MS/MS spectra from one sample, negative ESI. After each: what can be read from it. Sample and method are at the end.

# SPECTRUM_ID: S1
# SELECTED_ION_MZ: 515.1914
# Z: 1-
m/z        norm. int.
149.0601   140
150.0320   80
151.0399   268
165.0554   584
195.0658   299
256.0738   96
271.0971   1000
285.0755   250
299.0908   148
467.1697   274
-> [M-H]- of C27H32O10; a weak lead is COc1cc(C(O)C(CO)Oc2ccc(C(O)C(CO)c3ccc(O)c(OC)c3)cc2OC)ccc1O or something close to it. Eluted at 3.6 min. Collision energy 30.
Annotated peaks: m/z 467.1697 C26H27O8- (loss of CH4O2); m/z 285.0755 C16H13O5-; m/z 271.0971 C16H15O4-; m/z 195.0658 C10H11O4-; m/z 165.0554 C9H9O3-; m/z 151.0399 C8H7O3-; m/z 149.0601 C9H9O2-
Ranked candidates for C27H32O10 [M-H]-: COc1cc(C(O)C(CO)Oc2ccc(C(O)C(CO)c3ccc(O)c(OC)c3)cc2OC)ccc1O: 39%; something else: 61%

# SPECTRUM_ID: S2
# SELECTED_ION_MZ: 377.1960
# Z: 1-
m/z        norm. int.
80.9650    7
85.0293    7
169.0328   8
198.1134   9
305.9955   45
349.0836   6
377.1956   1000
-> Tentative composition C21H29O6-. A better scan would help confirm this. Eluted at 3.6 min. Collision energy 30.

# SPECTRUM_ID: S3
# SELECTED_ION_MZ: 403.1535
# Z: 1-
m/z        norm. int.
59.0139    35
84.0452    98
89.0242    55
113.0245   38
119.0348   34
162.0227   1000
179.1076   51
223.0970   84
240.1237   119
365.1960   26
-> Formula candidates: C17H27N2O7S- (82% of fragment height). Top candidate: [M-H]- of C17H28N2O7S. If C17H27N2O7S-: peaks explained: 240.1237 C12H18NO4-, 223.0970 C12H15O4-, 179.1076 C11H15O2-, 162.0227 C5H8NO3S-, 89.0242 C3H5O3-, 84.0452 C4H6NO-. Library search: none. Eluted at 3.6 min. Collision energy 30.

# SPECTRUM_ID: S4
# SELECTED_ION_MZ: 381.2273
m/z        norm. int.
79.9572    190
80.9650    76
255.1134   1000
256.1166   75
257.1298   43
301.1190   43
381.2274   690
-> Tentative composition C21H33O6-. Another ion of the same compound would help confirm this. Much of the strong signal is not assigned to this ion. The spectrum may be mixed. Eluted at 3.7 min. Collision energy 30.

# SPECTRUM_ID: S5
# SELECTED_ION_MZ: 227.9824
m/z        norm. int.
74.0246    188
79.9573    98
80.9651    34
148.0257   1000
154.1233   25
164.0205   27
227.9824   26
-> Losses from the precursor: SO3 to 148.0257. No confident formula. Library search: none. Eluted at 3.6 min. Collision energy 30.

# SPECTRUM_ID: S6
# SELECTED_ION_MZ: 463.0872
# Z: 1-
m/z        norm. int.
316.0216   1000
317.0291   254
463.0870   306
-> Likely Myricitrin, CC1OC(Oc2c(-c3cc(O)c(O)c(O)c3)oc3cc(O)cc(O)c3c2=O)C(O)C(O)C1O or a close isomer (C21H20O12, [M-H]-). Likely class: Flavonoids. Eluted at 3.6 min. Collision energy 30.
Annotated peaks: m/z 463.0870 C21H19O12- (precursor); m/z 317.0291 C15H9O8-; m/z 316.0216 C15H8O8-•
Ranked candidates for C21H20O12 [M-H]-: Myricitrin, CC1OC(Oc2c(-c3cc(O)c(O)c(O)c3)oc3cc(O)cc(O)c3c2=O)C(O)C(O)C1O: 22%; CC1OC(Oc2c(-c3ccc(O)c(O)c3)oc3cc(O)c(O)c(O)c3c2=O)C(O)C(O)C1O: 6%; something else: 72%

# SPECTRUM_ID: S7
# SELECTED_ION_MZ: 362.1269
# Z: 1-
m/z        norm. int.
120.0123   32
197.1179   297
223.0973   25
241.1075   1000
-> Formula candidates: C15H24NO7S- (77% of fragment height). Top candidate: [M-H]- of C15H25NO7S. If C15H24NO7S-: assigned ions: 241.1075 C12H17O5-, 197.1179 C11H17O3-. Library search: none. Eluted at 3.6 min. Collision energy 30.

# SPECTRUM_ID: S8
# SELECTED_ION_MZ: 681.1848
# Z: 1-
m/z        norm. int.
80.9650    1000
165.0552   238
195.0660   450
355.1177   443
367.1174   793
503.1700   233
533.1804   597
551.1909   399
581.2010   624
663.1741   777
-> Tentative composition C31H37O15S-. Another ion of the same compound would help confirm this. Eluted at 3.6 min. Collision energy 30.
Annotated peaks: m/z 663.1741 C31H35O14S- (loss of H2O); m/z 581.2010 C31H33O11- (loss of H4O4S); m/z 551.1909 C30H31O10-; m/z 533.1804 C30H29O9-; m/z 503.1700 C29H27O8-; m/z 367.1174 C21H19O6-; m/z 355.1177 C20H19O6-; m/z 195.0660 C10H11O4-; m/z 165.0552 C9H9O3-; m/z 80.9650 HO3S-

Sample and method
Species: Mus musculus
MS platform: Thermo Orbitrap Exploris 120
Extract: 80% methanol-water
Strain: C57BL/6J
Time: 8 weeks
Material: ileal contents
Treatment: saline control (gavage)
Dose: 0 mg/kg
Data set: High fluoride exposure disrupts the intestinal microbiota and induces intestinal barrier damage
